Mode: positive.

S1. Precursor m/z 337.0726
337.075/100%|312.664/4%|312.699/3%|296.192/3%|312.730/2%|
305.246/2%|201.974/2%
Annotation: Likely inorganic or metal-containing ion. RT = 7.8 min

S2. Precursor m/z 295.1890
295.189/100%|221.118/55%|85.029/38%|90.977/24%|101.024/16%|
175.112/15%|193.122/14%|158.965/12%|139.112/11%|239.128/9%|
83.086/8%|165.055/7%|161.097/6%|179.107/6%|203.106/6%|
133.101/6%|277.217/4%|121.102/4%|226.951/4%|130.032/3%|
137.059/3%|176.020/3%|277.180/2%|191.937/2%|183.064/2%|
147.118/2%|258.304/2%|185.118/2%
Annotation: Mass differences fit C4H8 to 239.128. By mass alone: 139.112 C9H15O+, 133.101 C10H13+, 121.102 C9H13+, 101.024 C4H5O3+, 85.029 C4H5O2+, 83.086 C6H11+. Formula: undetermined. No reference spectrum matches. RT = 7.6 min

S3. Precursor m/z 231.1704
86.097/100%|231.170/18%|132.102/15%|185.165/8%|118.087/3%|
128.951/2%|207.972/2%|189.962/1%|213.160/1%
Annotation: Tentatively H-Ile-Val-OH, CCC(C)C(N)C(=O)NC(C(=O)O)C(C)C or a related isomer (C11H22N2O3, [M+H]+). Likely class: Carboxylic acids and derivatives. RT = 4.5 min.
Candidates for C11H22N2O3 [M+H]+, with the chance of each: 42% H-Ile-Val-OH, CCC(C)C(N)C(=O)NC(C(=O)O)C(C)C; 6% Leucylvaline, CC(C)CC(N)C(=O)NC(C(=O)O)C(C)C; 52% none of these
Peak assignments: m/z 86.097 C5H12N+; m/z 132.102 C6H14NO2+; m/z 185.165 C10H21N2O+; m/z 231.170 C11H23N2O3+ (precursor)

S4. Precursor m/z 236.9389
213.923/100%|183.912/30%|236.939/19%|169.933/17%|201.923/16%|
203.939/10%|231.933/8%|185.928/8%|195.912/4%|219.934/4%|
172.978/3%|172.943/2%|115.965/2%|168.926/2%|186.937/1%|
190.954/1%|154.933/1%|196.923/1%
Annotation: Likely inorganic or metal-containing ion. RT = 5.0 min

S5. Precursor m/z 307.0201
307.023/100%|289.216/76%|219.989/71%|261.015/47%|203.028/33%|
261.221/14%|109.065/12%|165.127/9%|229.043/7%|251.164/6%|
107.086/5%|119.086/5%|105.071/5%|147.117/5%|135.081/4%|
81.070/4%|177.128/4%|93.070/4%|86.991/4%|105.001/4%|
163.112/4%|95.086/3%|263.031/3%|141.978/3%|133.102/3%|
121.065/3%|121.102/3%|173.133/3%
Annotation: The ion is C13H11N2O3S2+. RT = 7.4 min.
Peak assignments: m/z 86.991 C3H3OS+; m/z 105.001 C3H5O2S+; m/z 141.978 C5H4NS2+; m/z 203.028 C10H7N2OS+; m/z 219.989 C10H6NOS2+; m/z 229.043 C12H9N2OS+; m/z 261.015 C12H9N2OS2+; m/z 263.031 C12H11N2OS2+; m/z 307.023 C13H11N2O3S2+ (precursor)

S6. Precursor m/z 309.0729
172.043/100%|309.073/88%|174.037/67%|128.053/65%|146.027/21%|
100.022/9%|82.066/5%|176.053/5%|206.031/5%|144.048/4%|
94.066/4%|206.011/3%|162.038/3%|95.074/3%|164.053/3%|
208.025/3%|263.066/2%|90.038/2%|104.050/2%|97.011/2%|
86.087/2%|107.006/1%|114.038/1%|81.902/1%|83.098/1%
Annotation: [M+H]+ of C14H16N2O2S2; best candidate, uncertain: CN1C(C(=O)O)CSC1C1CSC(c2ccccc2)=N1. Likely class: Carboxylic acids and derivatives. RT = 6.4 min.
Candidates for C14H16N2O2S2 [M+H]+, with the chance of each: 60% CN1C(C(=O)O)CSC1C1CSC(c2ccccc2)=N1; 40% none of these
Peak assignments: m/z 82.066 C5H8N+; m/z 100.022 C4H6NS+; m/z 128.053 C6H10NS+; m/z 144.048 C6H10NOS+; m/z 146.027 C5H8NO2S+; m/z 172.043 C7H10NO2S+; m/z 174.037 C10H8NS+; m/z 176.053 C10H10NS+; m/z 206.031 C7H12NO2S2+; m/z 309.073 C14H17N2O2S2+ (precursor)

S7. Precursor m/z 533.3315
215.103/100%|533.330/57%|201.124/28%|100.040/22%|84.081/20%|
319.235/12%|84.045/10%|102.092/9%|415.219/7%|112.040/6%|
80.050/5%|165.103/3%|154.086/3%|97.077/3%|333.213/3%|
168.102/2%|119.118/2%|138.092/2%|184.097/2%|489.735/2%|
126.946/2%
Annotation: Likely formula C23H44N6O8 ([M+H]+, ion C23H45N6O8+). RT = 4.6 min.
Candidates for C23H44N6O8 [M+H]+, with the chance of each: 30% NCCCCCN(O)C(=O)CCC(=O)NCCCCCN(O)C(=O)CCC(=O)NCCCCC[N+](=O)[O-]; 4% NCCCCCN(O)C(=O)CCC(O)=NCCCCCN(O)C(=O)CCC(O)=NCCCCN(O)C=O (in silico); 66% none of these
Peak assignments: m/z 80.050 C5H6N+; m/z 84.045 C4H6NO+; m/z 84.081 C5H10N+; m/z 100.040 C4H6NO2+; m/z 102.092 C5H12NO+; m/z 112.040 C5H6NO2+; m/z 201.124 C9H17N2O3+; m/z 215.103 C9H15N2O4+; m/z 319.235 C14H31N4O4+; m/z 415.219 C18H31N4O7+; m/z 533.330 C23H45N6O8+ (precursor)

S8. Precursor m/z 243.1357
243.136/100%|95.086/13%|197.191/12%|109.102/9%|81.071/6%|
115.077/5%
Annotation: Likely formula C14H20O2 ([M+Na]+, ion C14H20NaO2+). RT = 7.9 min.
Peak assignments: m/z 81.071 C6H9+; m/z 95.086 C7H11+; m/z 109.102 C8H13+; m/z 243.136 C14H20NaO2+ (precursor)

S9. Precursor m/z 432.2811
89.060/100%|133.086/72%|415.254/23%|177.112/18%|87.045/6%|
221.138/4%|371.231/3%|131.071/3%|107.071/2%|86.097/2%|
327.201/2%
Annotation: [M+NH4]+ of C18H38O10, probably Nonaethylene glycol, OCCOCCOCCOCCOCCOCCOCCOCCOCCO. Likely class: Organooxygen compounds. RT = 4.7 min.
Candidates for C18H38O10 [M+NH4]+, with the chance of each: 77% Nonaethylene glycol, OCCOCCOCCOCCOCCOCCOCCOCCOCCO; 23% none of these
Peak assignments: m/z 87.045 C4H7O2+; m/z 89.060 C4H9O2+ from *CCOCCO; m/z 133.086 C6H13O3+ from *CCOCCOCCO; m/z 177.112 C8H17O4+ from *CCOCCOCCOCCO; m/z 221.138 C10H21O5+ from *CCOCCOCCOCCOCCO; m/z 415.254 C18H39O10+

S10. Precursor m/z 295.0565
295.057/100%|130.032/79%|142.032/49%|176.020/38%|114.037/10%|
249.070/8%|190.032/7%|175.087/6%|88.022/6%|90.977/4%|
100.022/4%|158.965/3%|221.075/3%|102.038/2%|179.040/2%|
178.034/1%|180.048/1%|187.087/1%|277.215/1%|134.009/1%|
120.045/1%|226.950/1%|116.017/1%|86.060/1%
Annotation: Likely formula C13H14N2O2S2 ([M+H]+, ion C13H15N2O2S2+). RT = 7.4 min.
Candidates for C13H14N2O2S2 [M+H]+, with the chance of each: 19% CN1C(=O)CSC1C1CSC(c2ccccc2O)=N1 (in silico); 81% none of these
Peak assignments: m/z 88.022 C3H6NS+; m/z 100.022 C4H6NS+; m/z 114.037 C5H8NS+; m/z 130.032 C5H8NOS+; m/z 142.032 C6H8NOS+; m/z 175.087 C10H11N2O+; m/z 176.020 C6H10NOS2+; m/z 190.032 C10H8NOS+; m/z 249.070 C12H13N2O2S+; m/z 295.057 C13H15N2O2S2+ (precursor)

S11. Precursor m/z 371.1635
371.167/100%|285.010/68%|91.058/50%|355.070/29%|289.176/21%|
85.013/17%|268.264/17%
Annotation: Likely siloxane background ion. RT = 8.1 min

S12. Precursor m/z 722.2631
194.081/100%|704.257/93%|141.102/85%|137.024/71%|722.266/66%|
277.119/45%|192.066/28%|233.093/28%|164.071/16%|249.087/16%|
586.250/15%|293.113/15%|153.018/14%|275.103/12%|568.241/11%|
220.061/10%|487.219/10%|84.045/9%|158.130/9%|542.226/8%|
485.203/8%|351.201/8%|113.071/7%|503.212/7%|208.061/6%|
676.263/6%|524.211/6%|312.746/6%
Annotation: By mass alone: 141.102 C7H13N2O+, 113.071 C5H9N2O+, 84.045 C4H6NO+. Formula: undetermined. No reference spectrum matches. RT = 7.4 min

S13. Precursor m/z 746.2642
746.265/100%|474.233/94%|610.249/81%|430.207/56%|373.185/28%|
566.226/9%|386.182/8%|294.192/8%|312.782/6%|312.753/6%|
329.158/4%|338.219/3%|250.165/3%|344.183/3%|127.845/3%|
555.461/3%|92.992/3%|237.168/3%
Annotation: Formula candidates: C36H44NO16+, score 0.30. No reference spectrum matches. RT = 6.9 min

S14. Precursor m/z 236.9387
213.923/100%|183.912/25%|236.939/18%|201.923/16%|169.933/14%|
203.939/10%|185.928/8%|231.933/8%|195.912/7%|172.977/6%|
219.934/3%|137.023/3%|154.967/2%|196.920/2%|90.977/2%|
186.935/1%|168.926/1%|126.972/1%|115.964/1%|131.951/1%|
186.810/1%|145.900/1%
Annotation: Likely inorganic or metal-containing ion. RT = 5.7 min

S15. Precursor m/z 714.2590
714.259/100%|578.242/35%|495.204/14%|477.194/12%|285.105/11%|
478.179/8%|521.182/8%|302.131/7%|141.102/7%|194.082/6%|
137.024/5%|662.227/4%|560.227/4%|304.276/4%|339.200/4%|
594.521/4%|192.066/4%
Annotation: By mass alone: 141.102 C7H13N2O+. Formula candidates: C26H45N5O16P+, score 0.11. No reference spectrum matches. RT = 7.2 min

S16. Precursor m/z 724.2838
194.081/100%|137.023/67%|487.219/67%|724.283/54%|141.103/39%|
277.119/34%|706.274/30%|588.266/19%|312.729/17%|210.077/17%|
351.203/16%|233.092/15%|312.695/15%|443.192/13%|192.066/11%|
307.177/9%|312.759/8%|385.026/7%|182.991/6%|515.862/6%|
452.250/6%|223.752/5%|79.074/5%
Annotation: Best ion formula, uncertain: C35H42N5O12+. RT = 5.9 min.
Peak assignments: m/z 137.023 C7H5O3+; m/z 141.103 C7H13N2O+; m/z 192.066 C10H10NO3+; m/z 194.081 C10H12NO3+; m/z 233.092 C12H13N2O3+; m/z 277.119 C14H17N2O4+; m/z 588.266 C28H38N5O9+; m/z 706.274 C35H40N5O11+; m/z 724.283 C35H42N5O12+ (precursor)

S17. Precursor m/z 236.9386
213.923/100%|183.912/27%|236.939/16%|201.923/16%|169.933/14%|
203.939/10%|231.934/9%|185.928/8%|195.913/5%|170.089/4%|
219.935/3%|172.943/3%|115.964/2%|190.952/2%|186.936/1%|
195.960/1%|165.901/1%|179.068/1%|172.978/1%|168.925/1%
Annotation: Likely inorganic or metal-containing ion. RT = 4.5 min

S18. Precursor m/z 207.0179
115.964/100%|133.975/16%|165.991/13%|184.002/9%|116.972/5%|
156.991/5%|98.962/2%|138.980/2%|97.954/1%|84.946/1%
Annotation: Likely inorganic or metal-containing ion. RT = 10.2 min

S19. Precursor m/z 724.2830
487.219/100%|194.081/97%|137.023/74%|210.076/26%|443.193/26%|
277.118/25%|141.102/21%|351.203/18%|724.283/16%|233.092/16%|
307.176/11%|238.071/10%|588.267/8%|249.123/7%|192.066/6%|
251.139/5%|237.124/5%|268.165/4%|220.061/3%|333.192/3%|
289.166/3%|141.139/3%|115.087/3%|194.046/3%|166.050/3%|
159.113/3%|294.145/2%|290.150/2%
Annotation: Best ion formula, uncertain: C35H42N5O12+. RT = 6.9 min.
Peak assignments: m/z 137.023 C7H5O3+; m/z 141.102 C7H13N2O+; m/z 192.066 C10H10NO3+; m/z 194.081 C10H12NO3+; m/z 210.076 C10H12NO4+; m/z 233.092 C12H13N2O3+; m/z 237.124 C12H17N2O3+; m/z 238.071 C11H12NO5+; m/z 249.123 C13H17N2O3+; m/z 251.139 C13H19N2O3+; m/z 277.118 C14H17N2O4+; m/z 588.267 C28H38N5O9+; m/z 724.283 C35H42N5O12+ (precursor)

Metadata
Acquired on: Q Exactive
Run type: standard
Material: siderophore standard mixture
Title: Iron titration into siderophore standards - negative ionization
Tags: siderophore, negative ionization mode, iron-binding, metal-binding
